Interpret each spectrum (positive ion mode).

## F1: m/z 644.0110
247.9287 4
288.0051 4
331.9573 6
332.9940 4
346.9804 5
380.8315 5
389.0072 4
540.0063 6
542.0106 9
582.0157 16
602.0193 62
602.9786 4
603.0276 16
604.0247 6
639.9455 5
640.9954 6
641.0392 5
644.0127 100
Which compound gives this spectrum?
Best ion formula, uncertain: C24H15NNaO19+. Confidence 0.57. RT 94 s.
Peaks:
  644.0127: C24H15NNaO19+ (precursor)
  602.0193: C23H15NaO18+•
  582.0157: C23H13NNaO16+ (CH2O3 lost)
  542.0106: C19H12NO18+ (C5H3NaO lost)

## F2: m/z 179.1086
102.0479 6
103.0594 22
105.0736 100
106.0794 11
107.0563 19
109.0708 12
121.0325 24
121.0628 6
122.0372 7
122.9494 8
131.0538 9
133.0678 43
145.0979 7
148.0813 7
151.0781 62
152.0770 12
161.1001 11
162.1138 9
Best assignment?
Losses from the precursor: H2O to 161.1001, C2H4 to 151.0781, C2H6O to 133.0678. No formula scored well. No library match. RT 297 s.

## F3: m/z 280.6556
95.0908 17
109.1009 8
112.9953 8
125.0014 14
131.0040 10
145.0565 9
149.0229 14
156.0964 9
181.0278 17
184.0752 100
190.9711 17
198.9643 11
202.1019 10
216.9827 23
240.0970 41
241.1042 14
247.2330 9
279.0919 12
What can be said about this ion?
Reads as inorganic or metal-containing ion. A better scan would help confirm this. Confidence 0.76. RT 365 s.

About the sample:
Organism or sample type: Trachymyrmex septentrionalis
Mass spectrometer: impact
Material: ant
Treatment: Trichoderma sp. JKS1879
Extract: dichloromethane-methanol 2:1
Dataset: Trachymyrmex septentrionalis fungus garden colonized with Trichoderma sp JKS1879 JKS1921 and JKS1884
